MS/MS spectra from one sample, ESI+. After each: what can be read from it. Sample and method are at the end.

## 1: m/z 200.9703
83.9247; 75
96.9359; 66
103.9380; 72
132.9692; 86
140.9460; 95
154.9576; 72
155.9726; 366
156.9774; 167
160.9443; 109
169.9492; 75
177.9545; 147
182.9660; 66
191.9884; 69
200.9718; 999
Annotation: Reads as inorganic or metal-containing ion. This scan alone may not settle the call. Estimated probability 0.75. Eluted at 446 s.

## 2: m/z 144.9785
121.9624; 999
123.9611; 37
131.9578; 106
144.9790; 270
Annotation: Reads as inorganic or metal-containing ion. Estimated probability 0.80. Eluted at 447 s.

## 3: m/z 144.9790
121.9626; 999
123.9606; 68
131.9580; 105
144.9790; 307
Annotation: Reads as inorganic or metal-containing ion. This scan alone may not settle the call. Estimated probability 0.78. Eluted at 448 s.

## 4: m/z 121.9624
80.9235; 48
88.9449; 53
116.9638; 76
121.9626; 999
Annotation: Reads as inorganic or metal-containing ion. This scan alone may not settle the call. Estimated probability 0.77. Eluted at 448 s.

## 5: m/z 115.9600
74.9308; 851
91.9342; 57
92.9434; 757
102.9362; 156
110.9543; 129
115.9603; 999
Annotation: Reads as inorganic or metal-containing ion. Estimated probability 0.80. Eluted at 448 s.

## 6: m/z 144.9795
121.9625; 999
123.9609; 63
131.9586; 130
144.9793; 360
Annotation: Reads as inorganic or metal-containing ion. This scan alone may not settle the call. Estimated probability 0.74. Eluted at 448 s.

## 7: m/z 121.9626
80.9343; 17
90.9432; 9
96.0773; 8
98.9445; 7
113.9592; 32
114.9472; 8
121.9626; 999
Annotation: Reads as inorganic or metal-containing ion. Estimated probability 0.80. Eluted at 449 s.

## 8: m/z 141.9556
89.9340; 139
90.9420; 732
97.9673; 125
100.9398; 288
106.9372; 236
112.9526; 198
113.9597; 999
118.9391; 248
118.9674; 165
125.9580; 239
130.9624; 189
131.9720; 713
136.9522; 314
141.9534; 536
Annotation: Reads as inorganic or metal-containing ion. Estimated probability 0.80. Eluted at 450 s.

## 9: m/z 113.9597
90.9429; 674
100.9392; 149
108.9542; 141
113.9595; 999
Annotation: Reads as inorganic or metal-containing ion. Estimated probability 0.80. Eluted at 451 s.

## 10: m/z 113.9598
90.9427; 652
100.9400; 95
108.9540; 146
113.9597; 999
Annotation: Reads as inorganic or metal-containing ion. This scan alone may not settle the call. Estimated probability 0.77. Eluted at 452 s.

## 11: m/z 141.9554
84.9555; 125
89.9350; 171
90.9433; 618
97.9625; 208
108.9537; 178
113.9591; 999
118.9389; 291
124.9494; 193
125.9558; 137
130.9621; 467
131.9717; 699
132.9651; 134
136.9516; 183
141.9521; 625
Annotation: Reads as inorganic or metal-containing ion. Estimated probability 0.80. Eluted at 452 s.

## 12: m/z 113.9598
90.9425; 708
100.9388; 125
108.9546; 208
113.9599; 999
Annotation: Reads as inorganic or metal-containing ion. Estimated probability 0.80. Eluted at 453 s.

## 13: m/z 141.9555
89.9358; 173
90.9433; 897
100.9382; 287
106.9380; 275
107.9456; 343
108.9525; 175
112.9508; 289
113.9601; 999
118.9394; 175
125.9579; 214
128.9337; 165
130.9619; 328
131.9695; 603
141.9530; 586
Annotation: Reads as inorganic or metal-containing ion. Estimated probability 0.80. Eluted at 453 s.

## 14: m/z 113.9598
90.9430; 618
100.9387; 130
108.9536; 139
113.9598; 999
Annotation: Reads as inorganic or metal-containing ion. Estimated probability 0.80. Eluted at 454 s.

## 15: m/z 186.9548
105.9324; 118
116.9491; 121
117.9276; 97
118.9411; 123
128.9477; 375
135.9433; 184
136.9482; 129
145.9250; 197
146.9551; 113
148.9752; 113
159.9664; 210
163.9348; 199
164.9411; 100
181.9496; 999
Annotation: Reads as inorganic or metal-containing ion. This scan alone may not settle the call. Estimated probability 0.78. Eluted at 457 s.

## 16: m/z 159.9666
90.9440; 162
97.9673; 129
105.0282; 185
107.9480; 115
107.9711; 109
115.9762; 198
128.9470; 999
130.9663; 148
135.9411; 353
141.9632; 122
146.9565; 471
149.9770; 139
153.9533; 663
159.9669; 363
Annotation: Reads as inorganic or metal-containing ion. This scan alone may not settle the call. Estimated probability 0.78. Eluted at 457 s.

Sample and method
Organism or sample type: Homo sapiens
MS platform: maXis
Clinical group: healthy
Material: skin
Title: DrugMetabolism
